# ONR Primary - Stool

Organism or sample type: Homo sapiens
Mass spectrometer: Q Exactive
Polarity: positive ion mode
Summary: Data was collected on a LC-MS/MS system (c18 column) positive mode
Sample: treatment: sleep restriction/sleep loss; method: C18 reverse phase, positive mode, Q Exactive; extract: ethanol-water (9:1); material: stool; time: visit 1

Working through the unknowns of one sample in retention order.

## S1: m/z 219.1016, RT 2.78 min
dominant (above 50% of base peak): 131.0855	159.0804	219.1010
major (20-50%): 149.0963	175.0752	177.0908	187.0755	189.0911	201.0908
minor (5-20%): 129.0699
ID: C13H15O3+; most likely C13H16O4 as [M+H-H2O]+. No structure assigned. This scan alone may not settle the call.
Peaks:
- m/z 219.1010 C13H15O3+ (precursor)
- m/z 201.0908 C13H13O2+ (H2O lost)
- m/z 189.0911 C12H13O2+ (CH2O lost)
- m/z 187.0755 C12H11O2+ (CH4O lost)
- m/z 177.0908 C11H13O2+ (C2H2O lost)
- m/z 175.0752 C11H11O2+ (C2H4O lost)
- m/z 159.0804 C11H11O+ (C2H4O2 lost)
- m/z 149.0963 C10H13O+ (C3H2O2 lost)
- m/z 131.0855 C10H11+ (C3H4O3 lost)
- m/z 129.0699 C10H9+ (C3H6O3 lost)

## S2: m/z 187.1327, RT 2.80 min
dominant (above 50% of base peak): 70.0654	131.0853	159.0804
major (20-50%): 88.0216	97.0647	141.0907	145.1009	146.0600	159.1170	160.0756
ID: Mass differences fit C2H6O to 141.0907. Fragments with one fitting formula: 141.0907 C8H13O2+, 97.0647 C6H9O+.

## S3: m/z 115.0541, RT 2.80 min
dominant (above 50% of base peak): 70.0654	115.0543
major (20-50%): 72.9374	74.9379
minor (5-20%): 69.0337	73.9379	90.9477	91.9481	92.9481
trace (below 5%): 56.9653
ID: Unassigned.

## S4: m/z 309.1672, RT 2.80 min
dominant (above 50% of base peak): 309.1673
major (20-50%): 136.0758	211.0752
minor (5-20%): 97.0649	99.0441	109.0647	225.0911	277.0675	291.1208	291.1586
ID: Fragments with one fitting formula: 136.0758 C8H10NO+, 109.0647 C7H9O+, 99.0441 C5H7O2+, 97.0649 C6H9O+. Commonly read as 136.0758 (tyrosine immonium), though other structures fit.

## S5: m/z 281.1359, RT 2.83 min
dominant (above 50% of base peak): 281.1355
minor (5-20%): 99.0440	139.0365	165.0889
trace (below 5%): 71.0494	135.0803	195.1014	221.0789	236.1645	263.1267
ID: C13H22NaO5+; most likely C13H22O5 as [M+Na]+. No structure assigned.
Peaks:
- m/z 281.1355 C13H22NaO5+ (precursor)
- m/z 221.0789 C10H14NaO4+ (C3H8O lost)
- m/z 195.1014 C11H15O3+ (C2H7NaO2 lost)
- m/z 165.0889 C8H14NaO2+
- m/z 139.0365 C5H8NaO3+
- m/z 135.0803 C9H11O+
- m/z 99.0440 C5H7O2+
- m/z 71.0494 C4H7O+

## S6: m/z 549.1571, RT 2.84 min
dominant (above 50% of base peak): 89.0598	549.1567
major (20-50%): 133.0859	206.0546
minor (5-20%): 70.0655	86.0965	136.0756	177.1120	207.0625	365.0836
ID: Fragments with one fitting formula: 136.0756 C8H10NO+, 133.0859 C6H13O3+, 89.0598 C4H9O2+, 86.0965 C5H12N+, 70.0655 C4H8N+. Commonly read as 136.0756 (tyrosine immonium), 133.0859 (polyethylene glycol unit), 89.0598 (polyethylene glycol unit), though other structures fit.

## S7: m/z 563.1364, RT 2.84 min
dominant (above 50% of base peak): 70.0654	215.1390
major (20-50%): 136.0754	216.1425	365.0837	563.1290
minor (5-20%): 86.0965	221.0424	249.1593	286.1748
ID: Fragments with one fitting formula: 136.0754 C8H10NO+, 86.0965 C5H12N+, 70.0654 C4H8N+. Commonly read as 136.0754 (tyrosine immonium), 70.0654 (proline immonium), though other structures fit. Tentative formulas, best first: C22H31N2O11S2+, score 0.27.

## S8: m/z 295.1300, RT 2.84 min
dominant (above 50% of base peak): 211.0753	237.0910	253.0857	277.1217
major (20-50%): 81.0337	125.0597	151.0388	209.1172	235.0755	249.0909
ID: Fragments with one fitting formula: 125.0597 C7H9O2+, 81.0337 C5H5O+.

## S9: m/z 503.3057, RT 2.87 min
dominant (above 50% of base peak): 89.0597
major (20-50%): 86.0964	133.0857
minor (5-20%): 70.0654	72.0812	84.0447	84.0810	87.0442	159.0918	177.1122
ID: Fragments with one fitting formula: 159.0918 C10H11N2+, 133.0857 C6H13O3+, 89.0597 C4H9O2+, 87.0442 C4H7O2+, 86.0964 C5H12N+, 84.0810 C5H10N+, 84.0447 C4H6NO+, 72.0812 C4H10N+, 70.0654 C4H8N+. Commonly read as 133.0857 (polyethylene glycol unit), 89.0597 (polyethylene glycol unit), 86.0964 (leucine or isoleucine immonium), though other structures fit.

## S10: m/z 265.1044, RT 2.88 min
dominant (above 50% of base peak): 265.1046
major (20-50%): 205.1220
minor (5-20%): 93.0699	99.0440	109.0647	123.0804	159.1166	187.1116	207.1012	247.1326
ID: C12H18NaO5+; most likely C12H18O5 as [M+Na]+. No structure assigned.
Peaks:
- m/z 265.1046 C12H18NaO5+ (precursor)
- m/z 207.1012 C12H15O3+ (H3NaO2 lost)
- m/z 123.0804 C8H11O+
- m/z 109.0647 C7H9O+
- m/z 99.0440 C5H7O2+
- m/z 93.0699 C7H9+

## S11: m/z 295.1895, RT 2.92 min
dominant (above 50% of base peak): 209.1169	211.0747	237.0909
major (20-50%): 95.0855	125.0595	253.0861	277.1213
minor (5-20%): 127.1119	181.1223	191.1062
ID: Ion formula probably C17H27O4+.
Peaks:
- m/z 209.1169 C12H17O3+ (C5H10O lost)
- m/z 191.1062 C12H15O2+
- m/z 181.1223 C11H17O2+
- m/z 127.1119 C8H15O+
- m/z 125.0595 C7H9O2+
- m/z 95.0855 C7H11+

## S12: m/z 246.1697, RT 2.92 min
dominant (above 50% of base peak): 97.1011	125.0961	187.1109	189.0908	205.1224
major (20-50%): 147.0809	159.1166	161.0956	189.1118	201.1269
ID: Ion formula probably C12H24NO4+.
Peaks:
- m/z 189.1118 C9H17O4+ (C3H7N lost)
- m/z 161.0956 C11H13O+ (CH11NO3 lost)
- m/z 147.0809 C10H11O+ (C2H13NO3 lost)
- m/z 125.0961 C8H13O+
- m/z 97.1011 C7H13+

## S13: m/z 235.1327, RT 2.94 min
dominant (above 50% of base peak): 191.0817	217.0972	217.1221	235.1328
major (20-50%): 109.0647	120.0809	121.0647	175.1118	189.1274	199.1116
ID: Mass differences fit H2O to 217.1221, 2 H2O to 199.1116, CH2O2 to 189.1274, C2H4O2 to 175.1118. Fragments with one fitting formula: 121.0647 C8H9O+, 109.0647 C7H9O+.

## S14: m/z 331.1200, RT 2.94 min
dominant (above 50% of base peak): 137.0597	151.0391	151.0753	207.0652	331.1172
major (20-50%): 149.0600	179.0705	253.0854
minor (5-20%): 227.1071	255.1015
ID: No annotation.

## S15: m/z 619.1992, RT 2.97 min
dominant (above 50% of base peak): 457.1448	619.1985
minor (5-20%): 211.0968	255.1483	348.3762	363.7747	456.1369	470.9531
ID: C28H36NaO14+; most likely C28H36O14 as [M+Na]+. No structure assigned.

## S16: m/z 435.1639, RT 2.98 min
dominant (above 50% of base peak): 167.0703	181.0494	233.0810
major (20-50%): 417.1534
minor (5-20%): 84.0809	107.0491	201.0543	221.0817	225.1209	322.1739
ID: Mass differences fit H2O to 417.1534. Fragments with one fitting formula: 107.0491 C7H7O+, 84.0809 C5H10N+.

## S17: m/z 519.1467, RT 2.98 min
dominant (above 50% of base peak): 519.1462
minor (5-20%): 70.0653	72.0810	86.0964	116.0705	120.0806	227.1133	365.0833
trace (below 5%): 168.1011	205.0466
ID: Fragments with one fitting formula: 120.0806 C8H10N+, 116.0705 C5H10NO2+, 86.0964 C5H12N+, 72.0810 C4H10N+, 70.0653 C4H8N+. Commonly read as 120.0806 (phenylalanine immonium), 86.0964 (leucine or isoleucine immonium), 70.0653 (proline immonium), though other structures fit.

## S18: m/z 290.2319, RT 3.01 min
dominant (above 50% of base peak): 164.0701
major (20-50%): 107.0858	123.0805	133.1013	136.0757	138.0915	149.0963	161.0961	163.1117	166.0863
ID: Unknown.

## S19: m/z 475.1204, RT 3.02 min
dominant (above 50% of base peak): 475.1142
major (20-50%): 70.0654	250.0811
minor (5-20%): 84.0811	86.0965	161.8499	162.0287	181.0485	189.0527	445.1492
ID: Fragments with one fitting formula: 86.0965 C5H12N+, 84.0811 C5H10N+, 70.0654 C4H8N+. Commonly read as 86.0965 (leucine or isoleucine immonium), 84.0811 (lysine or pipecolate immonium), 70.0654 (proline immonium), though other structures fit.

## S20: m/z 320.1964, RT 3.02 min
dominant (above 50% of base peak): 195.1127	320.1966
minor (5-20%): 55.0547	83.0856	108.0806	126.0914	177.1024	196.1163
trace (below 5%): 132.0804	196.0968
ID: Tentative formulas, best first: C17H26N3O3+, score 0.76. If right, neutral C17H25N3O3, [M+H]+. If C17H26N3O3+: fragment formulas: 196.0968 C10H14NO3+, 195.1127 C10H15N2O2+, 177.1024 C10H13N2O+, 126.0914 C7H12NO+, 108.0806 C7H10N+, 83.0856 C6H11+, 55.0547 C4H7+.

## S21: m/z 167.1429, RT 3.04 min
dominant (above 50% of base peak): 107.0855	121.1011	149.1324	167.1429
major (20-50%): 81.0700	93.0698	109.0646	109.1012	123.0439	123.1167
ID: Mass differences fit H2O to 149.1324, C2H6O to 121.1011. Tentative formulas, best first: C11H19O+, score 0.96. If C11H19O+: assigned ions: 149.1324 C11H17+, 123.1167 C9H15+, 121.1011 C9H13+, 109.1012 C8H13+, 109.0646 C7H9O+, 107.0855 C8H11+, 93.0698 C7H9+, 81.0700 C6H9+.

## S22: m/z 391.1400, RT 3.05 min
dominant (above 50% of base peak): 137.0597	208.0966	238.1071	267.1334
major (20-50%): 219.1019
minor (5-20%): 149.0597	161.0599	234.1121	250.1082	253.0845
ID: Ion formula probably C20H23O8+. This scan alone may not settle the call. Much of the strong signal is not assigned to this ion.

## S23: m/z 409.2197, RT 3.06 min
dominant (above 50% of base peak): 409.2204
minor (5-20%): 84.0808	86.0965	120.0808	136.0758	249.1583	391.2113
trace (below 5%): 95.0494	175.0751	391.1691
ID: Fragments with one fitting formula: 136.0758 C8H10NO+, 120.0808 C8H10N+, 95.0494 C6H7O+, 86.0965 C5H12N+, 84.0808 C5H10N+. Commonly read as 136.0758 (tyrosine immonium), 120.0808 (phenylalanine immonium), 86.0965 (leucine or isoleucine immonium), though other structures fit.

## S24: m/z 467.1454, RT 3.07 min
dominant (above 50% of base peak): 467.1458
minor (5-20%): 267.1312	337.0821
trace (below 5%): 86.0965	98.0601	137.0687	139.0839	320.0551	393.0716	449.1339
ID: Fragments with one fitting formula: 98.0601 C5H8NO+, 86.0965 C5H12N+.

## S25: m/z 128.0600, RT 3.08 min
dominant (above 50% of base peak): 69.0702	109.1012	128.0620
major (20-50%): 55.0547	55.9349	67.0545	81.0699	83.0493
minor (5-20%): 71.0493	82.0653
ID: Fragments with one fitting formula: 83.0493 C5H7O+, 82.0653 C5H8N+, 71.0493 C4H7O+, 67.0545 C5H7+, 55.0547 C4H7+.

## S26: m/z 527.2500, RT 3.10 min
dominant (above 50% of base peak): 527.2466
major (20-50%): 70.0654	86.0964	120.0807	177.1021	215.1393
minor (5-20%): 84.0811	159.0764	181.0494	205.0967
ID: Fragments with one fitting formula: 159.0764 C6H11N2O3+, 120.0807 C8H10N+, 86.0964 C5H12N+, 84.0811 C5H10N+, 70.0654 C4H8N+. Commonly read as 120.0807 (phenylalanine immonium), 86.0964 (leucine or isoleucine immonium), 84.0811 (lysine or pipecolate immonium), though other structures fit.

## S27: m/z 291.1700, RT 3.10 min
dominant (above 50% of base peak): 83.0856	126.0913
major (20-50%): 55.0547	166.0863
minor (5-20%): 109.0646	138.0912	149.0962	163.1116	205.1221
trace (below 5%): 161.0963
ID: Ion formula probably C16H23N2O3+.
Peaks:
- m/z 205.1221 C13H17O2+ (C3H6N2O lost)
- m/z 166.0863 C9H12NO2+
- m/z 163.1116 C11H15O+
- m/z 161.0963 C11H13O+
- m/z 149.0962 C10H13O+
- m/z 138.0912 C8H12NO+
- m/z 126.0913 C7H12NO+
- m/z 109.0646 C7H9O+
- m/z 83.0856 C6H11+
- m/z 55.0547 C4H7+

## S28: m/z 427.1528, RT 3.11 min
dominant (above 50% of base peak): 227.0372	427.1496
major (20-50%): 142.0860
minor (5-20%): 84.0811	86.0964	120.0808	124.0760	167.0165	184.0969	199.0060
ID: Tentative formulas, best first: C19H27N2O7S+, score 0.62. If right, neutral C19H26N2O7S, [M+H]+. If C19H27N2O7S+: peaks explained: 227.0372 C10H11O4S+, 199.0060 C8H7O4S+, 184.0969 C9H14NO3+, 167.0165 C8H7O2S+, 142.0860 C7H12NO2+, 124.0760 C7H10NO+, 120.0808 C8H10N+, 86.0964 C5H12N+, 84.0811 C5H10N+.

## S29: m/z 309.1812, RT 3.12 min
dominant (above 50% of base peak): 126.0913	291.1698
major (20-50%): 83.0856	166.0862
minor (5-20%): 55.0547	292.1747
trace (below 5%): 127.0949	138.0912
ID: Mass differences fit H2O to 291.1698. Tentative formulas, best first: C16H25N2O4+, score 0.87. If right, neutral C16H24N2O4, [M+H]+. If C16H25N2O4+: peaks explained: 291.1698 C16H23N2O3+, 166.0862 C9H12NO2+, 126.0913 C7H12NO+, 83.0856 C6H11+, 55.0547 C4H7+.

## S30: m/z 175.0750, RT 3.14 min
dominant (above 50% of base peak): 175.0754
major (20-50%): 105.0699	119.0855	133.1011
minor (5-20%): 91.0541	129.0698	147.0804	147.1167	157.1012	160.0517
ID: Mass differences fit CO to 147.0804, CH2O2 to 129.0698. Fragments with one fitting formula: 129.0698 C10H9+, 119.0855 C9H11+, 105.0699 C8H9+, 91.0541 C7H7+. Commonly read as 91.0541 (benzyl or tropylium), though other structures fit.
